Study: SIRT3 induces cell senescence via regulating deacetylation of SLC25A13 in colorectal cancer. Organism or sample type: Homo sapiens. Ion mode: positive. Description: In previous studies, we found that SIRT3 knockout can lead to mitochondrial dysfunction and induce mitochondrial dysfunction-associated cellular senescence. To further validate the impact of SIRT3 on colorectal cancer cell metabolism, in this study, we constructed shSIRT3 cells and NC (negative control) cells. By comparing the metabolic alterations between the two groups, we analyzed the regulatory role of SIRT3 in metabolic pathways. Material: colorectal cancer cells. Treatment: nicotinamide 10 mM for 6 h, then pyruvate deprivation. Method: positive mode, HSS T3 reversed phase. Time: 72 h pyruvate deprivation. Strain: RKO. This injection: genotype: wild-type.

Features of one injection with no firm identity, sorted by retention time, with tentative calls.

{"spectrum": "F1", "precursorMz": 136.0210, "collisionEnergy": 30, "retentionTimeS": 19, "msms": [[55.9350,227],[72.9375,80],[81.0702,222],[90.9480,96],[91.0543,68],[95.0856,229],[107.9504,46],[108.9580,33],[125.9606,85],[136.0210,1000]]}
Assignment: Ion formula probably C7H6NS+. The call may need more than this one scan. The spectrum may be mixed.

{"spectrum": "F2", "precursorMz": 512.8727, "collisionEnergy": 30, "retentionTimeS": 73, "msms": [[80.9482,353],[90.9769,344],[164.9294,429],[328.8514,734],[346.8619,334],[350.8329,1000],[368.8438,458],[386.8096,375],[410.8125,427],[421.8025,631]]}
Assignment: Reads as inorganic or metal-containing ion. Estimated probability 0.65.

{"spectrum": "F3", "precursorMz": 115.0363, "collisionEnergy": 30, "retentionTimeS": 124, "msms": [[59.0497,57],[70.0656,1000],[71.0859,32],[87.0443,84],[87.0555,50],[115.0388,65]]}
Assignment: No annotation. The spectrum may be mixed.

{"spectrum": "F4", "precursorMz": 123.0549, "charge": "1+", "collisionEnergy": 30, "retentionTimeS": 158, "msms": [[78.0341,5,"C5H4N+ (CH3NO lost)"],[80.0498,126,"C5H6N+ (HNCO lost)"],[96.0445,38,"C5H6NO+ (HCN lost)"],[106.0288,13,"C6H4NO+ (NH3 lost)"],[123.0550,1000,"precursor"]]}
Assignment: [M+H]+ of C6H6N2O, probably Nicotinamide, NC(=O)c1cccnc1. Estimated probability 0.89.
Structure candidates for C6H6N2O [M+H]+, most likely first: Nicotinamide, NC(=O)c1cccnc1 (0.89) | not listed (0.11)

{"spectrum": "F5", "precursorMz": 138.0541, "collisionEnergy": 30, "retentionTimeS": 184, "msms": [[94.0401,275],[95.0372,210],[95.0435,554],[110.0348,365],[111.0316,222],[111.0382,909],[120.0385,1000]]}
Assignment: Fragments with one fitting formula: 110.0348 C4H4N3O+, 94.0401 C4H4N3+. The spectrum may be mixed.

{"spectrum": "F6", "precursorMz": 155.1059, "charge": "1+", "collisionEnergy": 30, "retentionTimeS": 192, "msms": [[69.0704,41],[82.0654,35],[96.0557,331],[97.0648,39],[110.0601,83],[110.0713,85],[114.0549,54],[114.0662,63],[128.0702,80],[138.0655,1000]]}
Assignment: Ion formula probably C9H15O2+. Some main peaks are unassigned, so the spectrum may be mixed. The spectrum may be mixed.

{"spectrum": "F7", "precursorMz": 363.1528, "charge": "1+", "collisionEnergy": 30, "retentionTimeS": 235, "msms": [[97.0285,50,"C5H5O2+"],[152.0560,1000,"C4H10NO5+"]]}
Assignment: Tentatively Tyrosine, NC(Cc1ccc(O)cc1)C(=O)O (C9H11NO3, [2M+H]+). This ion alone may not settle the call. Estimated probability 0.55.

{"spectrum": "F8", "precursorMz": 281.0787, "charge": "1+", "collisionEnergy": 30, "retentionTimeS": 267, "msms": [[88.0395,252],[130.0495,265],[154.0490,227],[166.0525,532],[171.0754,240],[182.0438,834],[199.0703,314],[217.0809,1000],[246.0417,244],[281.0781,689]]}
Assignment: Losses from the precursor: H2O + NH3 to 246.0417. Fragments with one fitting formula: 130.0495 C5H8NO3+, 88.0395 C3H6NO2+.

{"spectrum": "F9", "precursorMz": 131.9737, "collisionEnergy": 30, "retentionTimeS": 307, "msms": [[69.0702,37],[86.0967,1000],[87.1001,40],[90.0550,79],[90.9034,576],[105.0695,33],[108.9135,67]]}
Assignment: No annotation. The spectrum may be mixed.

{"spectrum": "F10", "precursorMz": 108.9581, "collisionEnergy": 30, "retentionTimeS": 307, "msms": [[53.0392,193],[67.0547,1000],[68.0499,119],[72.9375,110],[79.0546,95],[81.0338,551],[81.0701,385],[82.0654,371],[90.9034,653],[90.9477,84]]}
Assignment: Unknown. The spectrum may be mixed.

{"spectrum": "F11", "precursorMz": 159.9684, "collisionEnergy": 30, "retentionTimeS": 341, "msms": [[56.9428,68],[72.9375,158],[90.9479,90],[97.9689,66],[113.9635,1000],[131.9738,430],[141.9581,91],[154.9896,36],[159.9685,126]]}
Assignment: Reads as inorganic or metal-containing ion. Estimated probability 0.80.

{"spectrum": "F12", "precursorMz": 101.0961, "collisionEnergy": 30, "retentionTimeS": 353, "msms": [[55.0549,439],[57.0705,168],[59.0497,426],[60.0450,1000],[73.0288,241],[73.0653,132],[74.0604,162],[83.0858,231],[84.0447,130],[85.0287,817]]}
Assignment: Composition C6H13O+; not identified further. Some main peaks are unassigned, so the spectrum may be mixed.

{"spectrum": "F13", "precursorMz": 261.1432, "charge": "1+", "collisionEnergy": 30, "retentionTimeS": 359, "msms": [[69.0703,36],[86.0967,1000,"C5H12N+"],[87.1000,49],[148.0597,170,"C5H10NO4+"],[261.1438,116,"precursor"]]}
Assignment: [M+H]+ of C11H20N2O5; probably Leu-Glu, CC(C)CC(N)C(=O)NC(CCC(=O)O)C(=O)O or a near isomer. Likely class: Carboxylic acids and derivatives. Estimated probability 0.88.
Structure candidates for C11H20N2O5 [M+H]+, most likely first: Leu-Glu, CC(C)CC(N)C(=O)NC(CCC(=O)O)C(=O)O (0.88) | not listed (0.12)

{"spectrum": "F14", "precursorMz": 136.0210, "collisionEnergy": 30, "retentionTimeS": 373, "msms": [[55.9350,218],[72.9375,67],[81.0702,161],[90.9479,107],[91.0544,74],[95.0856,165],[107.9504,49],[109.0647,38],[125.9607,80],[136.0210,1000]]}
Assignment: Ion formula probably C7H6NS+. The call may need more than this one scan. The spectrum may be mixed.

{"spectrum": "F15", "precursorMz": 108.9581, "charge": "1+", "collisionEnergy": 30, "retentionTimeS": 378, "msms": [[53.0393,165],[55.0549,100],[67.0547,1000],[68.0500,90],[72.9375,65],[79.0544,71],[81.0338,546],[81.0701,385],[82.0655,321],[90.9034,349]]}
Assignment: Unknown. The spectrum may be mixed.

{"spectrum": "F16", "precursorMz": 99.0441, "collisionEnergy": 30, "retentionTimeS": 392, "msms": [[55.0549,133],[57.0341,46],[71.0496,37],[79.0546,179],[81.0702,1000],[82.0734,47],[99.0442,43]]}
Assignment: C5H7O2+; most likely C5H6O2 as [M+H]+. No structure assigned. Some main peaks are unassigned, so the spectrum may be mixed. The spectrum may be mixed.

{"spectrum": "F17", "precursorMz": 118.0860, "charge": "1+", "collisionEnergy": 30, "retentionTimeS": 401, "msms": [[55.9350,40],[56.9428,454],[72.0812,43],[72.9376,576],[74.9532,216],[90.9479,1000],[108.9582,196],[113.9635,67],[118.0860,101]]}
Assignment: Reads as inorganic or metal-containing ion. Estimated probability 0.80.

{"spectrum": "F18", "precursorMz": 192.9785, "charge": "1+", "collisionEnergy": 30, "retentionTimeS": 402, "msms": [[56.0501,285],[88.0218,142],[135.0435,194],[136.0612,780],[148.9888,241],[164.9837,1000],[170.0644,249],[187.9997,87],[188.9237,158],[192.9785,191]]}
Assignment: Reads as iron adduct ion (FeC4H9O5+). Estimated probability 0.85.

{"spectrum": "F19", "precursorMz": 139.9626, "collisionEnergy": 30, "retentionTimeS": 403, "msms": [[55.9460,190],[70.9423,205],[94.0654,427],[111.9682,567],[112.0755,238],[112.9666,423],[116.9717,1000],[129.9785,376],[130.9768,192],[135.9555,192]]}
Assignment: Reads as inorganic or metal-containing ion. Estimated probability 0.80. The spectrum may be mixed.

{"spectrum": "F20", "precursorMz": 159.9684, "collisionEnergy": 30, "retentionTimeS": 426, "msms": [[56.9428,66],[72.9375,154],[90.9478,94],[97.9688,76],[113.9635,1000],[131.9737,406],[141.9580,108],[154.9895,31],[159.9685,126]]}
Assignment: Reads as inorganic or metal-containing ion. Estimated probability 0.80.

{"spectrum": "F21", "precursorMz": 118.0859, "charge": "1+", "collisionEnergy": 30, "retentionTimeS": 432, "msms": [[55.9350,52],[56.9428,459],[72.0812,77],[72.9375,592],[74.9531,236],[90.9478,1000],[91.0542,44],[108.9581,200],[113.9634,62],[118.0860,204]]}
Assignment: Reads as inorganic or metal-containing ion. Estimated probability 0.80.

{"spectrum": "F22", "precursorMz": 246.1436, "collisionEnergy": 30, "retentionTimeS": 487, "msms": [[86.0967,937,"C5H12N+"],[87.0555,156,"C3H7N2O+"],[88.0395,520,"C3H6NO2+"],[132.1015,859,"C6H14NO2+"],[141.1017,458,"C7H13N2O+"],[166.0856,493,"C9H12NO2+ (CH8N2O2 lost)"],[187.1069,405,"C8H15N2O3+ (C2H5NO lost)"],[201.1225,1000,"C9H17N2O3+ (CH3NO lost)"],[212.0908,528],[229.1172,236,"C10H17N2O4+ (NH3 lost)"]]}
Assignment: C10H20N3O4+; most likely C10H19N3O4 as [M+H]+. No structure assigned. Estimated probability 0.99.
Structure candidates for C10H19N3O4 [M+H]+, most likely first: Asn-Leu, CC(C)CC(NC(=O)C(N)CC(N)=O)C(=O)O (0.12) | Asparaginyl-Isoleucine, CCC(C)C(NC(=O)C(N)CC(N)=O)C(=O)O (0.04) | not listed (0.84)

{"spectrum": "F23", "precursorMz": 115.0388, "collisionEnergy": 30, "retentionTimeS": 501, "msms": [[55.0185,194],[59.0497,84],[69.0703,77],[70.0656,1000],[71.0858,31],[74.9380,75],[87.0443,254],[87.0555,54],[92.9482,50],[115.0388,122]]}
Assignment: Fragments with one fitting formula: 87.0443 C4H7O2+. The spectrum may be mixed.

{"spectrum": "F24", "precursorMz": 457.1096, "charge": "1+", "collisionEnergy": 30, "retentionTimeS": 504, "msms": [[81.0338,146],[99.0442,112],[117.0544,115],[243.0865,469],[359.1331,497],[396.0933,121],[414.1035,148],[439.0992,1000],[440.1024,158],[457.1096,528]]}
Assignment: [M+H]+ of C17H21N4O9P, probably flavin mononucleotide, Cc1cc2nc3c(O)nc(=O)nc-3n(CC(O)C(O)C(O)COP(=O)(O)O)c2cc1C.

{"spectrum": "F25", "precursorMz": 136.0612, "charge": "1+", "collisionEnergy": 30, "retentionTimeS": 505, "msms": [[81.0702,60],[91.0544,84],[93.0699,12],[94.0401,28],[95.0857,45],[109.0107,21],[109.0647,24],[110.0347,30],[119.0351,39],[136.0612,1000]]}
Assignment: Composition C5H6N5+; not identified further. The spectrum may be mixed.

{"spectrum": "F26", "precursorMz": 375.1279, "charge": "1+", "collisionEnergy": 30, "retentionTimeS": 513, "msms": [[73.0289,60,"C3H5O2+"],[86.0967,60,"C5H12N+"],[97.0285,75,"C5H5O2+"],[243.0864,806],[244.0900,78],[263.1382,50,"C14H19N2O3+"],[285.0962,62],[357.1174,546],[358.1201,80],[375.1278,1000,"precursor"]]}
Assignment: C17H19N4O6+; most likely C17H18N4O6 as [M+H]+. No structure assigned. Likely class: Pteridines and derivatives. Estimated probability 0.71.
Structure candidates for C17H18N4O6 [M+H]+, most likely first: Vitamin B2 aldehyde, Cc1cc2nc3c(=O)[nH]c(=O)nc-3n(CC(O)C(O)C(O)C=O)c2cc1C (0.23) | Cc1cc2nc3c(=O)[nH]c(=O)nc-3n(CC3OC(O)C(O)C3O)c2cc1C (0.13) | not listed (0.64)

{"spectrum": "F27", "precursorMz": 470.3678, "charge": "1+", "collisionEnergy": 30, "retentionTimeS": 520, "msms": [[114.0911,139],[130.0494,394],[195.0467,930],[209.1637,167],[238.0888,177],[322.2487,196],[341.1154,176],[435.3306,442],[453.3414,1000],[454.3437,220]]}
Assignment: Composition C24H48N5O4+; not identified further. This ion alone may not settle the call.

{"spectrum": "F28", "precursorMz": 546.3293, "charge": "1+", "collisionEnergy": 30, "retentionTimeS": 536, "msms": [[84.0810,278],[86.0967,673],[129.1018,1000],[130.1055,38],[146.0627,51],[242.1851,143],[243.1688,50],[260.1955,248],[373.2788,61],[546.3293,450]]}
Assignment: Fragments with one fitting formula: 129.1018 C6H13N2O+, 86.0967 C5H12N+, 84.0810 C5H10N+.

{"spectrum": "F29", "precursorMz": 262.0730, "charge": "1+", "collisionEnergy": 30, "retentionTimeS": 543, "msms": [[126.0546,80,"C6H8NO2+"],[140.0700,282,"C7H10NO2+"],[156.0471,276,"C7H10NOS+"],[160.0420,118,"C6H10NO2S+"],[170.0805,92,"C8H12NO3+ (C2H4O2S lost)"],[202.0523,516,"C8H12NO3S+ (C2H4O2 lost)"],[216.0680,1000,"C9H14NO3S+ (CH2O2 lost)"],[217.0714,88],[244.0625,182,"C10H14NO4S+ (H2O lost)"],[262.0731,774,"precursor"]]}
Assignment: C10H16NO5S+; most likely C10H15NO5S as [M+H]+. No structure assigned. Likely class: Carboxylic acids and derivatives. Estimated probability 0.71.

{"spectrum": "F30", "precursorMz": 424.1512, "charge": "1+", "collisionEnergy": 30, "retentionTimeS": 566, "msms": [[90.0552,230,"C3H8NO2+"],[114.0370,125,"C5H8NS+"],[120.0806,76,"C8H10N+"],[148.0750,112,"C9H10NO+"],[160.0420,1000,"C6H10NO2S+"],[176.0699,469,"C10H10NO2+"],[217.0632,190],[220.0416,86,"C11H10NO2S+"],[265.1171,89,"C13H17N2O4+"],[327.1334,96,"C18H19N2O4+ (CH7NO2S lost)"]]}
Assignment: Ion formula probably C19H26N3O6S+. Estimated probability 0.60.

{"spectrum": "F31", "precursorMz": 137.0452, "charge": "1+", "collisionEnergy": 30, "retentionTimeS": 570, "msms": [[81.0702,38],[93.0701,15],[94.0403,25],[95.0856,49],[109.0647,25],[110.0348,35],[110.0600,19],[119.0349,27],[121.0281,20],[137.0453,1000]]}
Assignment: Composition C5H5N4O+; not identified further.

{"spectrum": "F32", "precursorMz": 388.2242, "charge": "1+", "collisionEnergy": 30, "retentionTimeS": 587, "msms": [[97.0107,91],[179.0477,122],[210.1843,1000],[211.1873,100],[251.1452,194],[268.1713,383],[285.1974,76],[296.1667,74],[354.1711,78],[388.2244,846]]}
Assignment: Unknown.

{"spectrum": "F33", "precursorMz": 176.0698, "charge": "1+", "collisionEnergy": 30, "retentionTimeS": 590, "msms": [[130.0648,1000,"C9H8N+ (CH2O2 lost)"],[131.0682,72],[176.0698,157,"precursor"]]}
Assignment: Tentatively Indole-3-acetic acid, O=C(O)Cc1c[nH]c2ccccc12 (C10H9NO2, [M+H]+). Estimated probability 0.64.
Structure candidates for C10H9NO2 [M+H]+, most likely first: Indole-3-acetic acid, O=C(O)Cc1c[nH]c2ccccc12 (0.64) | not listed (0.36)

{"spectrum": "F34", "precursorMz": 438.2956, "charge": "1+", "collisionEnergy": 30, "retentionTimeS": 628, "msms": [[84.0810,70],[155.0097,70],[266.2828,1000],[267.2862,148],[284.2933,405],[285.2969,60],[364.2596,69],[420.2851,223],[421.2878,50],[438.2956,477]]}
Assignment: Composition C21H45NO6P+; not identified further.
